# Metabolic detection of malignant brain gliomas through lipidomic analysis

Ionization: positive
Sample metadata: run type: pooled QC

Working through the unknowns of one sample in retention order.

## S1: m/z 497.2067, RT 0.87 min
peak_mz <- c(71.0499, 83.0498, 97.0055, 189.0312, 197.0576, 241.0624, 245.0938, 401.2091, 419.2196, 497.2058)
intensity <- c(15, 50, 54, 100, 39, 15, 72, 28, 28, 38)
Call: Likely calcium adduct ion: CaC18H39N3O8S+. Confidence 0.51.

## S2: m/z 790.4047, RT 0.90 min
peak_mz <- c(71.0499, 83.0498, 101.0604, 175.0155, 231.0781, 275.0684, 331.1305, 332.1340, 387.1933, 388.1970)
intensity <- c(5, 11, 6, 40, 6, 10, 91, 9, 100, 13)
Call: Small ions: 101.0604 C5H9O2+, 83.0498 C5H7O+, 71.0499 C4H7O+. Formula: undetermined. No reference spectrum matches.

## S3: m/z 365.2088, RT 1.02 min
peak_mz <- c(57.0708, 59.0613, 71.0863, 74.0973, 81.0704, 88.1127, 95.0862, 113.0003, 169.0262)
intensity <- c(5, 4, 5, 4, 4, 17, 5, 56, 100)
annotation <- c("C4H9+", NA, "C5H11+", NA, NA, NA, "C7H11+", "CH6O4P+", "C4H10O5P+")
Call: Tentative composition C17H34O6P+. This ion alone may not settle the call. Confidence 0.87.

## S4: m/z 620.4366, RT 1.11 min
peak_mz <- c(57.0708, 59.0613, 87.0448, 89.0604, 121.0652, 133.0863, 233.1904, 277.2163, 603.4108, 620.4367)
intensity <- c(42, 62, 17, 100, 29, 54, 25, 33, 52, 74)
annotation <- c("C4H9+", NA, "C4H7O2+", "C4H9O2+", "C8H9O+", "C6H13O3+", "C16H25O+", "C18H29O2+", "C32H59O10+", "precursor")
Call: C32H62NO10+; most likely C32H58O10 as [M+NH4]+. No structure assigned. Confidence 0.95.
Possible structures for C32H58O10 [M+NH4]+ (probability): Igepal CA, CC(C)(C)CC(C)(C)c1ccc(OCCOCCOCCOCCOCCOCCOCCOCCOCCO)cc1 30% | CCCCCCCCc1ccc(OCCOCCOCCOCCOCCOCCOCCOCCOCCO)cc1 19% | none of these 51%

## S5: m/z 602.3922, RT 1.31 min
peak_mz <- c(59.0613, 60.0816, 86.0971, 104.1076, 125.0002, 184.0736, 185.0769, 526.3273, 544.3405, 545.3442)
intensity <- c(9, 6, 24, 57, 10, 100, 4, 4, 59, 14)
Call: Small ions: 104.1076 C5H14NO+, 86.0971 C5H12N+, 60.0816 C3H10N+, 59.0613 C2H7N2+. Commonly read as 104.1076 (choline), though other structures fit. Formula: undetermined. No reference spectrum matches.

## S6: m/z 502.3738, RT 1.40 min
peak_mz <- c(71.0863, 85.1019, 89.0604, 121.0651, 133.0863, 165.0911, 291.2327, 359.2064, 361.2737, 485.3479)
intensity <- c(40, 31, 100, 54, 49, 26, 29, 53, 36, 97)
annotation <- c("C5H11+", "C6H13+", NA, "C8H9O+", NA, "C10H13O2+", NA, "C18H31O7+", NA, "C27H49O7+")
Call: [M+NH4]+ of C27H48O7; a weak lead is CCCCCCCCCc1ccc(OCCOCCOCCOCCOCCOCCO)cc1 or something close to it. Likely class: Benzene and substituted derivatives. Confidence 0.51.
Possible structures for C27H48O7 [M+NH4]+ (probability): CCCCCCC(C)(C)c1ccc(OCCOCCOCCOCCOCCOCCO)cc1 21% | CCCCCCCCCc1ccc(OCCOCCOCCOCCOCCOCCO)cc1 14% | none of these 65%

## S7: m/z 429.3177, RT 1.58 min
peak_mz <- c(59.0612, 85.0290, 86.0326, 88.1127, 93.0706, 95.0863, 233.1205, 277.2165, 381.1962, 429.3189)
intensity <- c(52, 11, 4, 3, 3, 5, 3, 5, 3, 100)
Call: Small ions: 95.0863 C7H11+, 93.0706 C7H9+, 88.1127 C5H14N+, 85.0290 C4H5O2+, 59.0612 C2H7N2+. Formula: undetermined. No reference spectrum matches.

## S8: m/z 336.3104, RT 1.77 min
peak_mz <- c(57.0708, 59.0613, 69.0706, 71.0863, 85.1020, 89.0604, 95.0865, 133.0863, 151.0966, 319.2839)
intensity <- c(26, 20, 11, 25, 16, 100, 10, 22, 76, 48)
annotation <- c("C4H9+", NA, "C5H9+", "C5H11+", "C6H13+", NA, "C7H11+", NA, "C6H15O4+", "C18H39O4+")
Call: [M+NH4]+ of C18H38O4; probably Triethylene Glycol Monododecyl Ether, CCCCCCCCCCCCOCCOCCOCCO or a near isomer. Likely class: Organooxygen compounds. Confidence 0.78.
Possible structures for C18H38O4 [M+NH4]+ (probability): Triethylene Glycol Monododecyl Ether, CCCCCCCCCCCCOCCOCCOCCO 78% | 2-[2-[2-(10-methylundecoxy)ethoxy]ethoxy]ethanol, CC(C)CCCCCCCCCOCCOCCOCCO 3% | none of these 19%

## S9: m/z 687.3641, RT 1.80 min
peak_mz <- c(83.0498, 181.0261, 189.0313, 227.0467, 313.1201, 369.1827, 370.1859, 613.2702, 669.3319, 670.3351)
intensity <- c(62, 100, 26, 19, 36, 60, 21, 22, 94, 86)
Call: Tentative composition C34H58NO9P2+. The selected precursor is its M+1 isotope peak. Confidence 0.68.

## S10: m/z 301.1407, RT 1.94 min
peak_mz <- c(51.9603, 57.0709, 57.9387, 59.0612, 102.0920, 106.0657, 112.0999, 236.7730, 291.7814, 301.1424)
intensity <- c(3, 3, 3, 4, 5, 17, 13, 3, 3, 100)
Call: Small ions: 106.0657 C7H8N+, 59.0612 C2H7N2+, 57.0709 C4H9+. Tentative formulas, best first: C14H17N6O2+ (score 0.10, explains 62%). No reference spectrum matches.

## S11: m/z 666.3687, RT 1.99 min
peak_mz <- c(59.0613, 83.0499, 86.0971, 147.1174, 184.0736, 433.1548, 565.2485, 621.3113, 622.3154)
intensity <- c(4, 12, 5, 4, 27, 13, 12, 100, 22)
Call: Neutral losses: C2H7N to 621.3113. Small ions: 83.0499 C5H7O+. Formula: undetermined. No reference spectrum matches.

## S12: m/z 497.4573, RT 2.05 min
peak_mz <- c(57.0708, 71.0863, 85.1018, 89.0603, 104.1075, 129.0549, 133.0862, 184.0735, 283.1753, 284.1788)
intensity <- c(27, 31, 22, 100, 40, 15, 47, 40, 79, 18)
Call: Small ions: 104.1075 C5H14NO+, 89.0603 C4H9O2+, 85.1018 C6H13+, 71.0863 C5H11+, 57.0708 C4H9+. Commonly read as 104.1075 (choline), 89.0603 (polyethylene glycol unit), though other structures fit. Formula: undetermined. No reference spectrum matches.

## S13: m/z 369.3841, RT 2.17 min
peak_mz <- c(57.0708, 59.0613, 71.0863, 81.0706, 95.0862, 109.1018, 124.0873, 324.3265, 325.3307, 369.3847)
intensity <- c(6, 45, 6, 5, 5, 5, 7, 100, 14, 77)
annotation <- c("C4H9+", "C2H7N2+", "C5H11+", "C6H9+", "C7H11+", "C8H13+", NA, "C21H42NO+", NA, "precursor")
Call: [M+H]+ of C23H48N2O; probably Stearamidopropyl dimethylamine, CCCCCCCCCCCCCCCCCC(=O)NCCCN(C)C or a near isomer. Confidence 0.73.
Possible structures for C23H48N2O [M+H]+ (probability): Stearamidopropyl dimethylamine, CCCCCCCCCCCCCCCCCC(=O)NCCCN(C)C 73% | N-[3-(dimethylamino)propyl]-16-methylheptadecanamide, CC(C)CCCCCCCCCCCCCCC(=O)NCCCN(C)C 3% | none of these 24%

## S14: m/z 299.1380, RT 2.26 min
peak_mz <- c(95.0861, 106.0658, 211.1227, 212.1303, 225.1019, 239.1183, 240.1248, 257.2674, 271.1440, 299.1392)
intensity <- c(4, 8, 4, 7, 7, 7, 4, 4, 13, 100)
annotation <- c("C7H11+", "C7H8N+", "C14H15N2+", NA, "C14H13N2O+", "C15H15N2O+", NA, NA, "C16H19N2O2+", "precursor")
Call: C17H19N2O3+; most likely C17H18N2O3 as [M+H]+. No structure assigned. A better scan would help confirm this. Confidence 0.70.

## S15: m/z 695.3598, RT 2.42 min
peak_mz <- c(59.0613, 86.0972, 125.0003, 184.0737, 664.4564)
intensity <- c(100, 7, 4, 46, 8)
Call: Small ions: 86.0972 C5H12N+, 59.0613 C2H7N2+. Formula: undetermined. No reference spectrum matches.

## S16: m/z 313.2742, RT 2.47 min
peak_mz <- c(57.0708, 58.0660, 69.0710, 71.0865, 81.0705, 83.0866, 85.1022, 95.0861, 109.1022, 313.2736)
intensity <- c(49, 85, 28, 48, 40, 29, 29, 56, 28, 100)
annotation <- c("C4H9+", NA, "C5H9+", "C5H11+", "C6H9+", "C6H11+", "C6H13+", "C7H11+", "C8H13+", "precursor")
Call: Ion formula C19H37O3+; adduct and structure open. Likely class: Glycerolipids. Confidence 1.00.

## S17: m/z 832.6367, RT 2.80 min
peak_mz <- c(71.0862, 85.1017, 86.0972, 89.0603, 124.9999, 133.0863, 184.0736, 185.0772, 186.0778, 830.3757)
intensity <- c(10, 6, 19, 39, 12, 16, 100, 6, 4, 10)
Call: Small ions: 89.0603 C4H9O2+, 86.0972 C5H12N+, 85.1017 C6H13+, 71.0862 C5H11+. Commonly read as 89.0603 (polyethylene glycol unit), though other structures fit. Formula: undetermined. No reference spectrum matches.

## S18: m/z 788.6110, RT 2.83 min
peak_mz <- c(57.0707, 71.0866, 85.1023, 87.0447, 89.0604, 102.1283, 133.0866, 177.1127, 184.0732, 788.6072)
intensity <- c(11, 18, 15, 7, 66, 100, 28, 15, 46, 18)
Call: Small ions: 102.1283 C6H16N+, 89.0604 C4H9O2+, 87.0447 C4H7O2+, 85.1023 C6H13+, 71.0866 C5H11+, 57.0707 C4H9+. Commonly read as 89.0604 (polyethylene glycol unit), though other structures fit. Formula: undetermined. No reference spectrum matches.

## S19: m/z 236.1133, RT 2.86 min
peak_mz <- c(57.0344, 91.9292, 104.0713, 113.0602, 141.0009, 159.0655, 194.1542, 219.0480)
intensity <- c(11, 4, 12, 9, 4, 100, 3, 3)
annotation <- c("C3H5O+", NA, NA, "C6H9O2+", NA, "C7H11O4+", NA, NA)
Call: [M+NH4]+ of C9H14O6; probably triacetin, CC(=O)OCC(COC(C)=O)OC(C)=O or a near isomer. Confidence 0.83.
Possible structures for C9H14O6 [M+NH4]+ (probability): triacetin, CC(=O)OCC(COC(C)=O)OC(C)=O 42% | 1,1-diacetyloxypropan-2-yl acetate, CC(=O)OC(C)C(OC(C)=O)OC(C)=O 4% | none of these 54%

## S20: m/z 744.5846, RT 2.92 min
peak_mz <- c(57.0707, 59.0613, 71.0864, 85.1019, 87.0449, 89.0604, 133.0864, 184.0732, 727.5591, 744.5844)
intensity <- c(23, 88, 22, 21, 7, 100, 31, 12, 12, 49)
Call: Neutral losses: NH3 to 727.5591. Small ions: 89.0604 C4H9O2+, 87.0449 C4H7O2+, 85.1019 C6H13+, 71.0864 C5H11+, 59.0613 C2H7N2+, 57.0707 C4H9+. Commonly read as 89.0604 (polyethylene glycol unit), though other structures fit. Formula: undetermined. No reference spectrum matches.

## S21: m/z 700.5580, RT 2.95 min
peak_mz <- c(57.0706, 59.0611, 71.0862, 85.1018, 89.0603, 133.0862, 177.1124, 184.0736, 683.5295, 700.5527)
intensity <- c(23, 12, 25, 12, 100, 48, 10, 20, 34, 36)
annotation <- c("C4H9+", NA, "C5H11+", "C6H13+", "C4H9O2+", "C6H13O3+", "C8H17O4+", "C9H12O4+•", "C36H75O11+", "precursor")
Call: [M+NH4]+ of C36H74O11; a weak lead is CCCCCCCCCCCCCCCCOCCOCCOCCOCCOCCOCCOCCOCCOCCOCCO or something close to it. Likely class: Organooxygen compounds. Confidence 0.51.
Possible structures for C36H74O11 [M+NH4]+ (probability): CCCCCCCCCCCCCCCCOCCOCCOCCOCCOCCOCCOCCOCCOCCOCCO 51% | none of these 49%

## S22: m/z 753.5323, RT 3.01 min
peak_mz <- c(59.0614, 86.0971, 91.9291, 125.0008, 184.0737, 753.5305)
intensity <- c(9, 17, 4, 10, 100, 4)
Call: Small ions: 86.0971 C5H12N+, 59.0614 C2H7N2+. Formula: undetermined. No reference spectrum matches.

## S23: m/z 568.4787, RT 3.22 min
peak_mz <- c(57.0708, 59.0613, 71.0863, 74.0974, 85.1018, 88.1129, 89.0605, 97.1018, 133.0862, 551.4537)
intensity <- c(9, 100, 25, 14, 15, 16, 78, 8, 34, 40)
annotation <- c("C4H9+", NA, "C5H11+", NA, "C6H13+", NA, NA, "C7H13+", NA, "C30H63O8+")
Call: Tentative composition C30H66NO8+. Confidence 0.82.

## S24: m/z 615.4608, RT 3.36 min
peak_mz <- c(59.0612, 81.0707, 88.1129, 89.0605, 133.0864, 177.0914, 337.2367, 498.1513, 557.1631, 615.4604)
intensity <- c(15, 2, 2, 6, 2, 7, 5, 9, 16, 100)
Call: Tentative composition C36H64NaO6+. A better scan would help confirm this.

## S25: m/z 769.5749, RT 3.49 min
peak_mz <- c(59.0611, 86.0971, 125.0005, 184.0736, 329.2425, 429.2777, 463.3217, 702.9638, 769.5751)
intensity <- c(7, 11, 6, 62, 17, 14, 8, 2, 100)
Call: Small ions: 86.0971 C5H12N+, 59.0611 C2H7N2+. Formula: undetermined. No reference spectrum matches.

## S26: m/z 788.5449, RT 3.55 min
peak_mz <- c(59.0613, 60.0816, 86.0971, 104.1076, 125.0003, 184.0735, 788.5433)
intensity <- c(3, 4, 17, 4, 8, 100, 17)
annotation <- c(NA, NA, "C5H12N+", NA, "C2H6O4P+", "C5H15NO4P+", "precursor")
Call: Probably PS 36:2, C42H78NO10P, as [M+H]+. Confidence 0.85.

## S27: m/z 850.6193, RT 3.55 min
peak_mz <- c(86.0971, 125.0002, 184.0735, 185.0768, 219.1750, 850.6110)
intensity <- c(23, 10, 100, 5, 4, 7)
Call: Tentative composition C49H87NO8P+.

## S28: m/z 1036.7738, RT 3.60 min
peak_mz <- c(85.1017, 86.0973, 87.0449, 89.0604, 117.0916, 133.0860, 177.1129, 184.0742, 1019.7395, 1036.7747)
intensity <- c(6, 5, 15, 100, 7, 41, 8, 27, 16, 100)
annotation <- c("C6H13+", NA, "C4H7O2+", "C4H9O2+", "C6H13O2+", "C6H13O3+", "C8H17O4+", "C9H12O4+•", NA, "precursor")
Call: C52H110NO18+; most likely C52H106O18 as [M+NH4]+. No structure assigned. Confidence 0.79.
Possible structures for C52H106O18 [M+NH4]+ (probability): CCCCCCCCCCCCCCCCCCOCCOCCOCCOCCOCCOCCOCCOCCOCCOCCOCCOCCOCCOCCOCCOCCOCCO 48% | none of these 52%

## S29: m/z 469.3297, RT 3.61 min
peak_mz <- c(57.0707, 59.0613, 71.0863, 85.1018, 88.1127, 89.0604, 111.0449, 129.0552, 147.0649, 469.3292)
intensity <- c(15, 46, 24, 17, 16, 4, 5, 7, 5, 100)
annotation <- c("C4H9+", NA, "C5H11+", "C6H13+", NA, NA, "C6H7O2+", "C6H9O3+", "C6H11O4+", "precursor")
Call: Tentative composition C28H46NaO4+. This ion alone may not settle the call. Confidence 0.66.

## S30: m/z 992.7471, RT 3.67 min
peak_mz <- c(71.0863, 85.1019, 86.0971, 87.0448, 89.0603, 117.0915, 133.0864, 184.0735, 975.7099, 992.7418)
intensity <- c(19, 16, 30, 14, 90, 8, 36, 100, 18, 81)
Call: Small ions: 89.0603 C4H9O2+, 87.0448 C4H7O2+, 86.0971 C5H12N+, 85.1019 C6H13+, 71.0863 C5H11+. Commonly read as 89.0603 (polyethylene glycol unit), though other structures fit. Formula: undetermined. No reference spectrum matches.

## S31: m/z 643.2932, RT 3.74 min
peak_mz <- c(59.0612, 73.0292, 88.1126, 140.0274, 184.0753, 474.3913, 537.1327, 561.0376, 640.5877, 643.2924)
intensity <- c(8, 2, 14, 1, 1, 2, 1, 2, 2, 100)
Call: Tentative composition C33H50NaO7P2+. This ion alone may not settle the call.

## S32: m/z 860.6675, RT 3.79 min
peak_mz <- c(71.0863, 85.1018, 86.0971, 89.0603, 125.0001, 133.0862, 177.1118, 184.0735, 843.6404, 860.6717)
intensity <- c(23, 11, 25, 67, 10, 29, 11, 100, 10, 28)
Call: Small ions: 89.0603 C4H9O2+, 86.0971 C5H12N+, 85.1018 C6H13+, 71.0863 C5H11+. Commonly read as 89.0603 (polyethylene glycol unit), though other structures fit. Formula: undetermined. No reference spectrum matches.

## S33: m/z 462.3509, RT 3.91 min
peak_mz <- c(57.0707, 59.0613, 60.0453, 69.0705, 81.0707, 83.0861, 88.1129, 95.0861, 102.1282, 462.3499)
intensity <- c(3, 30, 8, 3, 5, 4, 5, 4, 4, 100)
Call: Small ions: 102.1282 C6H16N+, 95.0861 C7H11+, 88.1129 C5H14N+, 83.0861 C6H11+, 81.0707 C6H9+, 69.0705 C5H9+, 60.0453 C2H6NO+, 59.0613 C2H7N2+, 57.0707 C4H9+. Tentative formulas, best first: C27H48N3OS+ (score 0.10, explains 93%). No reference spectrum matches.

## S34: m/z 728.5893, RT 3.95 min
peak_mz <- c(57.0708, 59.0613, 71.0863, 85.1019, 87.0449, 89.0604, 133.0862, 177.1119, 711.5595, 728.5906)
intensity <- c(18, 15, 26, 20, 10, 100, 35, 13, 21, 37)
annotation <- c("C4H9+", NA, "C5H11+", "C6H13+", "C4H7O2+", NA, NA, NA, NA, "precursor")
Call: [M+NH4]+ of C38H78O11; a weak lead is CCCCCCCCCCCCCCCCCCOCCOCCOCCOCCOCCOCCOCCOCCOCCOCCO or something close to it. Likely class: Organooxygen compounds. Confidence 0.67.
Possible structures for C38H78O11 [M+NH4]+ (probability): CCCCCCCCCCCCCCCCCCOCCOCCOCCOCCOCCOCCOCCOCCOCCOCCO 67% | none of these 33%
